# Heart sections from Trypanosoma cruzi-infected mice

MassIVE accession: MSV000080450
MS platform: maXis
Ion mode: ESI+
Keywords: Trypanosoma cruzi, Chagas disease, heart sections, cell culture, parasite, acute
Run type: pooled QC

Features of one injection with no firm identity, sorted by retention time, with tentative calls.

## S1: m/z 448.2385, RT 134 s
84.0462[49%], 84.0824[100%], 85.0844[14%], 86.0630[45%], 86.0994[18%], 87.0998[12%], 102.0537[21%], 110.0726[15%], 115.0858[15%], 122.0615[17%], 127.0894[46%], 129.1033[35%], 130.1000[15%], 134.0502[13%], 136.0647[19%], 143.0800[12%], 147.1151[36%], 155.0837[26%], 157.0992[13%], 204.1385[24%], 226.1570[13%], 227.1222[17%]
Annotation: Low-mass fragments fit 115.0858 C5H11N2O+, 102.0537 C4H8NO2+, 84.0824 C5H10N+, 84.0462 C4H6NO+. No confident formula. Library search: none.

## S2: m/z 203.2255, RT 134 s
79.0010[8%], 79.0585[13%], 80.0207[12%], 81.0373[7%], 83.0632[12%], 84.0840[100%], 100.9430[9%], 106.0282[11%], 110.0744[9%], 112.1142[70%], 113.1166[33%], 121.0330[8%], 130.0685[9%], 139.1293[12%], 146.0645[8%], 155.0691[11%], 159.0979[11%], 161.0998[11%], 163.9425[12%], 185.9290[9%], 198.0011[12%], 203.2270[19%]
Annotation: Tentative composition C10H27N4+. A better scan would help confirm this. Some main peaks are unassigned, so the spectrum may be mixed.

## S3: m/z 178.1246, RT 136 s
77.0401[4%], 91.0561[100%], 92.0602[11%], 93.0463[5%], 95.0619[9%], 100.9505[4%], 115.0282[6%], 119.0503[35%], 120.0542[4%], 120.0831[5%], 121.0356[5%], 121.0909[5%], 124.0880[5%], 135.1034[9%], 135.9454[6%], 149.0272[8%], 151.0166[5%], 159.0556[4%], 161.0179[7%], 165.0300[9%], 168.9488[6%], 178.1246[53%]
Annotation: Composition C11H16NO+; not identified further. A better scan would help confirm this.
Peak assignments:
- 77.0401 = C6H5+
- 91.0561 = C7H7+ loss of C4H9NO
- 119.0503 = C8H7O+ loss of C3H9N
- 178.1246 = precursor
Ranked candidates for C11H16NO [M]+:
- (2-formylphenyl)methyl-trimethylazanium, C[N+](C)(C)Cc1ccccc1C=O, p=0.18
- trimethyl(phenacyl)azanium, C[N+](C)(C)CC(=O)c1ccccc1, p=0.16
- trimethyl-(4-methylbenzoyl)azanium, Cc1ccc(C(=O)[N+](C)(C)C)cc1, p=0.10
- something else, p=0.56

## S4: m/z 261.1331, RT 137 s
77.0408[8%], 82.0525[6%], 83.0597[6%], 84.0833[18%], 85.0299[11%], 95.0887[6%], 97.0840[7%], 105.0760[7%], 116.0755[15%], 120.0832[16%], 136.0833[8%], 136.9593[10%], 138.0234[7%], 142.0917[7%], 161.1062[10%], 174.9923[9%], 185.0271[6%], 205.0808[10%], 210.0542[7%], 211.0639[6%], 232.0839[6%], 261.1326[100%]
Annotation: Low-mass fragments fit 85.0299 C4H5O2+. No confident formula. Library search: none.

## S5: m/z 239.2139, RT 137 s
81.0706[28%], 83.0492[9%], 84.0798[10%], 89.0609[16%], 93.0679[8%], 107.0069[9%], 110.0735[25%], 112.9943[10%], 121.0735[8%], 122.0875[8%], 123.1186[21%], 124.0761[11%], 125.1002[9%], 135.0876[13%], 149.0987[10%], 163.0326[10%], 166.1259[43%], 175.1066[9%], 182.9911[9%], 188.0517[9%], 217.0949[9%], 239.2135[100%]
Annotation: Low-mass fragments fit 123.1186 C9H15+, 81.0706 C6H9+. No confident formula. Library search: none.

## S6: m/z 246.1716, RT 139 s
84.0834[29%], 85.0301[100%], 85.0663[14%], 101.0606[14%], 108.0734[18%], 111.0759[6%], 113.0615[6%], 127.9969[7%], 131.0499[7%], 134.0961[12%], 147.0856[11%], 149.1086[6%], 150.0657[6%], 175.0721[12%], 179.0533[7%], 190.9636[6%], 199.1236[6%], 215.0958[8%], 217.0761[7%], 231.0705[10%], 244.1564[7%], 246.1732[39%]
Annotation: Tentative composition C12H24NO4+.
Peak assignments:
- 85.0301 = C4H5O2+
- 85.0663 = C5H9O+
- 101.0606 = C5H9O2+
- 113.0615 = C6H9O2+
- 131.0499 = C9H7O+
- 134.0961 = C9H12N+

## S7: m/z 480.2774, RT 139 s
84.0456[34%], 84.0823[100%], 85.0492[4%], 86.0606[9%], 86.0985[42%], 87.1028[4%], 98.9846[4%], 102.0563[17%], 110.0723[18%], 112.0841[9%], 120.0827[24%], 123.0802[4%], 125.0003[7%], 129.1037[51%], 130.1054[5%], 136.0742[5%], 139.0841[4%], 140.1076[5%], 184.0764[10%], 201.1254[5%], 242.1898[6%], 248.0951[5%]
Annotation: Low-mass fragments fit 102.0563 C4H8NO2+, 86.0606 C4H8NO+, 84.0823 C5H10N+, 84.0456 C4H6NO+. No confident formula. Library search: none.

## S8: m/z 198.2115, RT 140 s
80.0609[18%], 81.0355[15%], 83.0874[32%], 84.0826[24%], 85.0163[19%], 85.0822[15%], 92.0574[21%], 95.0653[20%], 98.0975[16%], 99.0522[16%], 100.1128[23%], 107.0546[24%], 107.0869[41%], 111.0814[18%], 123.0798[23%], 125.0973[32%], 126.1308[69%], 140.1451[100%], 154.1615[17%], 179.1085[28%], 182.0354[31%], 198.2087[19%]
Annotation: Low-mass fragments fit 140.1451 C9H18N+. No confident formula. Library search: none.

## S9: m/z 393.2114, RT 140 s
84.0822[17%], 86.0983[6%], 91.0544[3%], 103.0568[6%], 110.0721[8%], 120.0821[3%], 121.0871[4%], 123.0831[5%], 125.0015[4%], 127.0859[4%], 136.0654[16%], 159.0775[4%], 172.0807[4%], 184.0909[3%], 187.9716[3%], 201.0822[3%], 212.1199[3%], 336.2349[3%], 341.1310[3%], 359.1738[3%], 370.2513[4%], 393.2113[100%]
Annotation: Low-mass fragments fit 86.0983 C5H12N+, 84.0822 C5H10N+. No confident formula. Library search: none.

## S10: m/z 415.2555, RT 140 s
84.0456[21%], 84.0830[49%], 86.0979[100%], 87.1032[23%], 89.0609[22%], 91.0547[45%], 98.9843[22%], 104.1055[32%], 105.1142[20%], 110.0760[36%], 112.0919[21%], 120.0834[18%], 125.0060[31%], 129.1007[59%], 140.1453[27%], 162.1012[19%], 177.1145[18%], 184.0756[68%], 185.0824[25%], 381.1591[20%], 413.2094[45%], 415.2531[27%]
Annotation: Low-mass fragments fit 140.1453 C9H18N+, 105.1142 C3H13N4+, 104.1055 C5H14NO+, 89.0609 C4H9O2+, 86.0979 C5H12N+, 84.0456 C4H6NO+. No confident formula. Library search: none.

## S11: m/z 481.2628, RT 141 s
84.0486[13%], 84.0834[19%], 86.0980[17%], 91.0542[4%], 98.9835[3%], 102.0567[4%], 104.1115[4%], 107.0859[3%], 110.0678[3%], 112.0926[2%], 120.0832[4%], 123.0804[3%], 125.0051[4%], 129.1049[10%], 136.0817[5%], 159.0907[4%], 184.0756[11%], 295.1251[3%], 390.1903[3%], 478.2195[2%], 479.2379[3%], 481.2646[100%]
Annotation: Tentative composition C21H42N2O8P+. Another ion of the same compound would help confirm this.

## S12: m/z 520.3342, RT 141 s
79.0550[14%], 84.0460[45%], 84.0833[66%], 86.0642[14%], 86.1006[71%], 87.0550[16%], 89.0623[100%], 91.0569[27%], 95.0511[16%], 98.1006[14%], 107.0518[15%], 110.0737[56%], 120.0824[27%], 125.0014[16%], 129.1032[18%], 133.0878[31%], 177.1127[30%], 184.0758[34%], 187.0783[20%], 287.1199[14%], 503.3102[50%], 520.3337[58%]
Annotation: Losses from the precursor: NH3 to 503.3102. Low-mass fragments fit 95.0511 C6H7O+, 87.0550 C3H7N2O+, 84.0460 C4H6NO+, 79.0550 C6H7+. No confident formula. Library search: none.

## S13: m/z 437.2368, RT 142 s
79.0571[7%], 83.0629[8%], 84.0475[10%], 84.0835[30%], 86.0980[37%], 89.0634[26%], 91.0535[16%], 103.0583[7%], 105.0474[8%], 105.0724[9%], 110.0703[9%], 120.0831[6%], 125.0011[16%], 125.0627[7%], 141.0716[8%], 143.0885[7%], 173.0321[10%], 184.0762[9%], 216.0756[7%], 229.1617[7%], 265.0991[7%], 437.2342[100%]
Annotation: Low-mass fragments fit 86.0980 C5H12N+. No confident formula. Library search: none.

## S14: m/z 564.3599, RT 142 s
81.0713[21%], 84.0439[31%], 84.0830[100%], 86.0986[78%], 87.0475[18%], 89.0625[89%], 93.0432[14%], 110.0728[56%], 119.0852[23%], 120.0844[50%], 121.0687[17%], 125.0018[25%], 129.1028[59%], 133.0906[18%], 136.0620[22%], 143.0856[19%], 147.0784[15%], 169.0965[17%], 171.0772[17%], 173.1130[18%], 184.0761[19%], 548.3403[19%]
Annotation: Tentative composition C24H54NO13+. A better scan would help confirm this. Some main peaks are unassigned, so the spectrum may be mixed.

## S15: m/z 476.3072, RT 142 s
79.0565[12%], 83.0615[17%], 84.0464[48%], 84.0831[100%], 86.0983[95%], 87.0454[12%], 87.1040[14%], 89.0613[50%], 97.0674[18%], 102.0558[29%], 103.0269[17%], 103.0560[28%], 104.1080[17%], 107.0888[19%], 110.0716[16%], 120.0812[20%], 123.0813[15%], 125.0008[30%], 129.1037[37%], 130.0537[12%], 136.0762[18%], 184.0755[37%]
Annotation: Low-mass fragments fit 104.1080 C5H14NO+, 102.0558 C4H8NO2+, 89.0613 C4H9O2+, 87.0454 C4H7O2+, 86.0983 C5H12N+, 83.0615 C4H7N2+. No confident formula. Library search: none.

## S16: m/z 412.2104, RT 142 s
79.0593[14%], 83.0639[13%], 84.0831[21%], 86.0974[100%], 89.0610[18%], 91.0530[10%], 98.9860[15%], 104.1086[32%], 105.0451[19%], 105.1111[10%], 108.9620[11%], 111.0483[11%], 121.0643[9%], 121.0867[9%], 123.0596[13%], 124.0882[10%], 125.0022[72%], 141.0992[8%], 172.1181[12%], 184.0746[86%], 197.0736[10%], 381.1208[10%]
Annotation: Ion C17H35NO8P+, likely [M+H]+ of C17H34NO8P; structure open. A better scan would help confirm this.
Peak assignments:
- 86.0974 = C5H12N+
- 89.0610 = C4H9O2+
- 91.0530 = C7H7+
- 98.9860 = H4O4P+
- 104.1086 = C5H14NO+
- 121.0643 = C8H9O+
- 121.0867 = C5H13O3+

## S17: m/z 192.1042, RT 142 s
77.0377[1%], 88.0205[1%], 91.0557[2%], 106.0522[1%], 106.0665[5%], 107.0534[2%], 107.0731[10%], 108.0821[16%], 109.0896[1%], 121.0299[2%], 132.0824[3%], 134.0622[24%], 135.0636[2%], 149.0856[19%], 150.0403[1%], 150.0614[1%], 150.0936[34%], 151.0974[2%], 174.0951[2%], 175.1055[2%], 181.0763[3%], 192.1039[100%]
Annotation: Composition C11H14NO2+; not identified further. A better scan would help confirm this.

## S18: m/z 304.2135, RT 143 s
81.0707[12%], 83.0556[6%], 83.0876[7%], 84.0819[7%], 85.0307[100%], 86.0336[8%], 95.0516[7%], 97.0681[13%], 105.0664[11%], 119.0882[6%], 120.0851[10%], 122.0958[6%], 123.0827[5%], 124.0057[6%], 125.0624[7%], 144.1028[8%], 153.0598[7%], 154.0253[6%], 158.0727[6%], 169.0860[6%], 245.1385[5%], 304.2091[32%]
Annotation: Composition C15H30NO5+; not identified further. A better scan would help confirm this. Some main peaks are unassigned, so the spectrum may be mixed.

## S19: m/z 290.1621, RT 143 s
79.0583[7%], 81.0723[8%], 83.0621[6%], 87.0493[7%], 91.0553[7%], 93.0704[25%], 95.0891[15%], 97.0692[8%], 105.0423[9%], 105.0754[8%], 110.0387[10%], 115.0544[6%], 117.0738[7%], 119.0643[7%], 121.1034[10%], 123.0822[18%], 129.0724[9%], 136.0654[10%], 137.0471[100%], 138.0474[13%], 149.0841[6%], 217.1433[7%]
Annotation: Tentative composition C13H24NO6+. A better scan would help confirm this.
Peak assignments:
- 91.0553 = C7H7+
- 93.0704 = C7H9+
- 115.0544 = C9H7+
- 123.0822 = C8H11O+
- 217.1433 = C11H21O4+ loss of C2H3NO2

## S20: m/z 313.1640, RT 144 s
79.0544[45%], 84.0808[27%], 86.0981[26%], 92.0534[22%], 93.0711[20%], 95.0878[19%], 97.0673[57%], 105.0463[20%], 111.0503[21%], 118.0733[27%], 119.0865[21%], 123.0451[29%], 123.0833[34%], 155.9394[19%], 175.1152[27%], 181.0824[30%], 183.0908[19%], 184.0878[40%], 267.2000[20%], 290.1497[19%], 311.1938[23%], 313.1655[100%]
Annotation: Low-mass fragments fit 93.0711 C7H9+, 86.0981 C5H12N+, 84.0808 C5H10N+. No confident formula. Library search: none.

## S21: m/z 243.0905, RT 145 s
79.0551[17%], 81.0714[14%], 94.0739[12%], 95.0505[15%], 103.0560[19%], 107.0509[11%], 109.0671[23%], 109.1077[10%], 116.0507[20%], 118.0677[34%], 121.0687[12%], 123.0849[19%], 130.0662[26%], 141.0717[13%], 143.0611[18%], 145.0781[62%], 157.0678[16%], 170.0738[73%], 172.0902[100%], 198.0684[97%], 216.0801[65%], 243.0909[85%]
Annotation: Composition C12H11N4O2+; not identified further. A better scan would help confirm this.

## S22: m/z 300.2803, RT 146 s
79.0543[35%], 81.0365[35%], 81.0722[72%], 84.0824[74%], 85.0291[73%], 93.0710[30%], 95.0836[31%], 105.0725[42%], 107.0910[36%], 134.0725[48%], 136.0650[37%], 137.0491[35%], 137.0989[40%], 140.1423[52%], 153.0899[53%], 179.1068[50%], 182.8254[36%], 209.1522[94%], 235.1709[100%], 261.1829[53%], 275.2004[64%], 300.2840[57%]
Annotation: Low-mass fragments fit 93.0710 C7H9+, 85.0291 C4H5O2+, 84.0824 C5H10N+. No confident formula. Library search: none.
